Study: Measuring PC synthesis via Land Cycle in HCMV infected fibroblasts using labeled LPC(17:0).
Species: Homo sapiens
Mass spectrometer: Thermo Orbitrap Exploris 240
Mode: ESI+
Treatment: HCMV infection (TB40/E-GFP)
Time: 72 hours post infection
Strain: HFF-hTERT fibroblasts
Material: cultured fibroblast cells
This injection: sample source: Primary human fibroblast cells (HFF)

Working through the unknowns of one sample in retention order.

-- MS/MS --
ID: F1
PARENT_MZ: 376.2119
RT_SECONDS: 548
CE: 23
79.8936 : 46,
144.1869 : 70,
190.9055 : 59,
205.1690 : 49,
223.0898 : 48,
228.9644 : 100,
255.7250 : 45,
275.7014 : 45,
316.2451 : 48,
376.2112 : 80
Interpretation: Best ion formula, uncertain: C21H30NO5+. A better scan would help confirm this. Some main peaks are unassigned, so the spectrum may be mixed.

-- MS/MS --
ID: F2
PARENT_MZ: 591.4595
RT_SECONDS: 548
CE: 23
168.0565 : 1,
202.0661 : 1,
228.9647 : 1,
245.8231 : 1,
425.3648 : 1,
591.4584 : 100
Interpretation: Ion formula C34H64NaO6+; adduct and structure open. Another ion of the same compound would help confirm this.

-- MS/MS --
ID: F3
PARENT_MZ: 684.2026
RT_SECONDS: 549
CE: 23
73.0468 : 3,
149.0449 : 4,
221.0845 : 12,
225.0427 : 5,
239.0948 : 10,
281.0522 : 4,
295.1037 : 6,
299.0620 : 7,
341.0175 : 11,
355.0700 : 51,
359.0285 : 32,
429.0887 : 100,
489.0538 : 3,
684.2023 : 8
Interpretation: Reads as siloxane background ion. Estimated probability 0.95.

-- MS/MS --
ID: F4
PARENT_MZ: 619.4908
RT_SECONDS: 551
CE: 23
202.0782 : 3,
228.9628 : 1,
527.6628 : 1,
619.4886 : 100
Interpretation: Ion formula C36H68NaO6+; adduct and structure open. Another ion of the same compound would help confirm this.

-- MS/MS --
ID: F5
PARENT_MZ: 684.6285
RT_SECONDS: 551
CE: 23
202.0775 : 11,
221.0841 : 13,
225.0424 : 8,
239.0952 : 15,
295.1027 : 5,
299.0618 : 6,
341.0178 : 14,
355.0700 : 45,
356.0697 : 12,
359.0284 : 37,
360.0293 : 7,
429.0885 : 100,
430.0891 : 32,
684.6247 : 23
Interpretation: Reads as siloxane background ion. Estimated probability 0.95. The spectrum may be mixed.

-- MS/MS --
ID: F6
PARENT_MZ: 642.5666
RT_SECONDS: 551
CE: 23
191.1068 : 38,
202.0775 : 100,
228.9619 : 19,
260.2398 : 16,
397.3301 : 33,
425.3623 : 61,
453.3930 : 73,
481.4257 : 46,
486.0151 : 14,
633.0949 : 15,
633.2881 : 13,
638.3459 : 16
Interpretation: Peaks explained: 453.3930 C28H53O4+, 425.3623 C26H49O4+. Ion formula C38H76NO6+; adduct and structure open. Likely class: Glycerolipids. Estimated probability 0.98.

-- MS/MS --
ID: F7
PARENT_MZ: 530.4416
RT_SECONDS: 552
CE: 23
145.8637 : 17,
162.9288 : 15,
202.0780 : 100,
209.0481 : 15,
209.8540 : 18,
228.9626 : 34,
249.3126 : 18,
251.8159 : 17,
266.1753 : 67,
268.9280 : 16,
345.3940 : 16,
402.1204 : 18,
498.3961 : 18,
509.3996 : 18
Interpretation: Best ion formula, uncertain: C30H60NO6+. A better scan would help confirm this. Some main peaks are unassigned, so the spectrum may be mixed.

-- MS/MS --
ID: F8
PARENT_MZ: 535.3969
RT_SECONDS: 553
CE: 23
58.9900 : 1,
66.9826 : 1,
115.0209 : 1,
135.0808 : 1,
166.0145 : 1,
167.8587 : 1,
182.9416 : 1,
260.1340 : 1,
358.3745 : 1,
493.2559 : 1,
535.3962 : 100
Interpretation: Best ion formula, uncertain: C30H56NaO6+. Another ion of the same compound would help confirm this.

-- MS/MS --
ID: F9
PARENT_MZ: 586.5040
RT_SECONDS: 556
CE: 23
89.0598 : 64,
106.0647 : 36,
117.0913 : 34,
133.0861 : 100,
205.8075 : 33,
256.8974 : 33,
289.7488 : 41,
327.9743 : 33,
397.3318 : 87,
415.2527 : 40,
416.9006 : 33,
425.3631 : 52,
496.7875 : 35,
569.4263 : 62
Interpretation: Fragments: 425.3631 C26H49O4+, 397.3318 C24H45O4+, 117.0913 C6H13O2+. Best ion formula, uncertain: C34H68NO6+. Estimated probability 0.79.

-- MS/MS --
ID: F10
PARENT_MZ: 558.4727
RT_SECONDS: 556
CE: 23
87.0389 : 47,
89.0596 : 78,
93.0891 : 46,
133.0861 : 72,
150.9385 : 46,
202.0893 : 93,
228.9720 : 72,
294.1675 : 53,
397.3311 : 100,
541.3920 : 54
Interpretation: C32H64NO6+; most likely C32H60O6 as [M+NH4]+. No structure assigned. Some main peaks are unassigned, so the spectrum may be mixed.

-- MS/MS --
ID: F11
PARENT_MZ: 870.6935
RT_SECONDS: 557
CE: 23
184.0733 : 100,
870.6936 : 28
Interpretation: [M+H]+ of PC 42:2, C50H96NO8P. A better scan would help confirm this. Estimated probability 0.92.

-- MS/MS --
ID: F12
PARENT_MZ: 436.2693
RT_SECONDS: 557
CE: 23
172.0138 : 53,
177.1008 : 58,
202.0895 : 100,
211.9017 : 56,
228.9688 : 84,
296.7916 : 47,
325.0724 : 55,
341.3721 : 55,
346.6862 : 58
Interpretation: Best ion formula, uncertain: C24H38NO6+. A better scan would help confirm this. Some main peaks are unassigned, so the spectrum may be mixed.

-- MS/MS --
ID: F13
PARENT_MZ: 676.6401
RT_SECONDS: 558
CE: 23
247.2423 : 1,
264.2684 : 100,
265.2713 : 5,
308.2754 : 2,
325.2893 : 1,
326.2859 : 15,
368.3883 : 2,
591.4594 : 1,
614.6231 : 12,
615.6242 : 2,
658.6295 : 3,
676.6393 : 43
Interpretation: Ranked ion formulas (unconfirmed): C47H82NO+ 0.56. If right, neutral C47H81NO, [M+H]+.

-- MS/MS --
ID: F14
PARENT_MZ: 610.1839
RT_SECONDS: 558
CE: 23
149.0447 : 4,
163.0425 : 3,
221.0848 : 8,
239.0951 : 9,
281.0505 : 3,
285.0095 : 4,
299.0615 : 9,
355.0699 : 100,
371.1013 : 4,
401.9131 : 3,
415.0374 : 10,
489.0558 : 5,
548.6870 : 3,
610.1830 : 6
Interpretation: Reads as siloxane background ion. Estimated probability 0.95.

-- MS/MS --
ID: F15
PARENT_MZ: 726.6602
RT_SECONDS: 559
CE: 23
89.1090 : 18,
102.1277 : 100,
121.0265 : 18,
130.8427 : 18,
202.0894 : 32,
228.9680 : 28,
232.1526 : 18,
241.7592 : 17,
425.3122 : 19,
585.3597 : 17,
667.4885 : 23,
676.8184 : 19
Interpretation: Best ion formula, uncertain: C44H88NO6+. A better scan would help confirm this.

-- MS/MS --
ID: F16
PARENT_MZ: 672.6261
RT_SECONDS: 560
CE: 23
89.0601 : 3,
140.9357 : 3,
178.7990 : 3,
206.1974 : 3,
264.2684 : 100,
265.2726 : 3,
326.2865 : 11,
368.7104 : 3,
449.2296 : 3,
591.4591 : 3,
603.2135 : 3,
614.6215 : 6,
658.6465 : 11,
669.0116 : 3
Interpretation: A weak lead: Cer 42:1;O2, C42H83NO3, [M+Na]+. Another ion of the same compound would help confirm this. Estimated probability 0.62.

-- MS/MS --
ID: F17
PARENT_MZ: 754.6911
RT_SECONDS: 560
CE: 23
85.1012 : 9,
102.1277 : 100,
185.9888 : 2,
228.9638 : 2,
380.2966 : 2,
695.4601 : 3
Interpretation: Best ion formula, uncertain: C46H92NO6+. Estimated probability 0.87.

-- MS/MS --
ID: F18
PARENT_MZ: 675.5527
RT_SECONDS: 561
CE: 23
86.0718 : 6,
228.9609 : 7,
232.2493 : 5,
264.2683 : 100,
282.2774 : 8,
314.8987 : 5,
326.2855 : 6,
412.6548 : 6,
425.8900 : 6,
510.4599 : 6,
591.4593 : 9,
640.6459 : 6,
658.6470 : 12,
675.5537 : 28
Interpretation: Ion formula C40H76NaO6+; adduct and structure open. Another ion of the same compound would help confirm this. Some main peaks are unassigned, so the spectrum may be mixed.

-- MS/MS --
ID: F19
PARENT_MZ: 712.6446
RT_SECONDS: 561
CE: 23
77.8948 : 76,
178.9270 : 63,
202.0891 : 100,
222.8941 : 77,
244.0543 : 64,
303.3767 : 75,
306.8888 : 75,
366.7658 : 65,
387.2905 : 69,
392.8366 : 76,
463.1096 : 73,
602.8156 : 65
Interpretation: Best ion formula, uncertain: C43H86NO6+. A better scan would help confirm this. Some main peaks are unassigned, so the spectrum may be mixed.

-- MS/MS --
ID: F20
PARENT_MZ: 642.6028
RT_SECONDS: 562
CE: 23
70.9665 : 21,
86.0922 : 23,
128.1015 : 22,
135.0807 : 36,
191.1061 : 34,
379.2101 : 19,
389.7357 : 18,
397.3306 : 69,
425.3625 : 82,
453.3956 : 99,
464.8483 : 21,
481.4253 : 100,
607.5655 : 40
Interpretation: Mass differences fit H2O + NH3 to 607.5655. Ion formula C39H80NO5+; adduct and structure open. A better scan would help confirm this. Some main peaks are unassigned, so the spectrum may be mixed.

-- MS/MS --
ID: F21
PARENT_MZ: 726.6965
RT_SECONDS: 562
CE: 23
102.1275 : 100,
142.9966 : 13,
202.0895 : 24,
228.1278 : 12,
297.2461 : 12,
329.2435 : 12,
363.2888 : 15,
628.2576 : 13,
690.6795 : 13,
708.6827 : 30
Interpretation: Best ion formula, uncertain: C45H92NO5+. A better scan would help confirm this.

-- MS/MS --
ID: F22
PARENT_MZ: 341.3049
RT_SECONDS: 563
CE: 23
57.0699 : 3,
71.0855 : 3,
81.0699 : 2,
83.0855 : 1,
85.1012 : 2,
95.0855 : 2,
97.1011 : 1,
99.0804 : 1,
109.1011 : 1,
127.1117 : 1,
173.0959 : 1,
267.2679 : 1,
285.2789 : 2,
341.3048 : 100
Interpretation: Peaks explained: 71.0855 C5H11+, 57.0699 C4H9+. Probably MG 18:0, C21H42O4, as [M+H-H2O]+. Estimated probability 0.80.

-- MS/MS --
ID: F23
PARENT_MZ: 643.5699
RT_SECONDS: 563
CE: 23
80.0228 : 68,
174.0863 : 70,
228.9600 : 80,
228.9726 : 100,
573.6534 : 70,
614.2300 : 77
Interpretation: Ion formula C38H76NO6+; adduct and structure open. The selected precursor is its M+1 isotope peak. The spectrum may be mixed.

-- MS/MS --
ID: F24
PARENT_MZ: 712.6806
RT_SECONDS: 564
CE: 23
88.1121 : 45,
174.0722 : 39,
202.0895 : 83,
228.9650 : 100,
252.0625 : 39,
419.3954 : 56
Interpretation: Best ion formula, uncertain: C44H90NO5+. A better scan would help confirm this.

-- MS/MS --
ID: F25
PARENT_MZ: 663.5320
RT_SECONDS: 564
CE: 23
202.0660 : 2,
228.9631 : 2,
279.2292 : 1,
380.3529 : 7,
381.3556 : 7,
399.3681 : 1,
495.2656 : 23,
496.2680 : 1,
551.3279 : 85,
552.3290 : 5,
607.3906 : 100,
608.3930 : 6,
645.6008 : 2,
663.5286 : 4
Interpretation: Best ion formula, uncertain: C39H76KO5+. Another ion of the same compound would help confirm this. Some main peaks are unassigned, so the spectrum may be mixed.

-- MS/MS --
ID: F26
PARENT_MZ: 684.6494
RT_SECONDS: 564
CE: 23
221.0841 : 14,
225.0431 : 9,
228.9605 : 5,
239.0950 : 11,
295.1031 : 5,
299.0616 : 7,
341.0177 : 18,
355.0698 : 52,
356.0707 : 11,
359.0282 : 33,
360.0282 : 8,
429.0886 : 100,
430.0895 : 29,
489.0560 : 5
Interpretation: Best ion formula, uncertain: C42H86NO5+. The call may need more than this one scan. Some main peaks are unassigned, so the spectrum may be mixed. The spectrum may be mixed.

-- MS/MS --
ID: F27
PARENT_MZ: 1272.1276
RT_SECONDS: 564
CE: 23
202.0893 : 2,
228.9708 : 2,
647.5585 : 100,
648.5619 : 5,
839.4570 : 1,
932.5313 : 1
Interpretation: Best ion formula, uncertain: C78H152NaO10+. Another ion of the same compound would help confirm this. Some main peaks are unassigned, so the spectrum may be mixed.

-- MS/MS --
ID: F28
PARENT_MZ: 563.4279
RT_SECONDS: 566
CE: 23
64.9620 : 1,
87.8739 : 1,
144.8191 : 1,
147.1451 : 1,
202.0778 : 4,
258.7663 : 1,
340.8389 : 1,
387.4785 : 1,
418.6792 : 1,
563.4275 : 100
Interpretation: Ion formula C32H60NaO6+; adduct and structure open. Another ion of the same compound would help confirm this.

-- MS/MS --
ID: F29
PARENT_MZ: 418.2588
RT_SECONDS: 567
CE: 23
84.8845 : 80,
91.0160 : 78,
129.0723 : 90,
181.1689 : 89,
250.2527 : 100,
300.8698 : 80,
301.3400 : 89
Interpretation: Best ion formula, uncertain: C24H36NO5+. Another ion of the same compound would help confirm this. Some main peaks are unassigned, so the spectrum may be mixed.
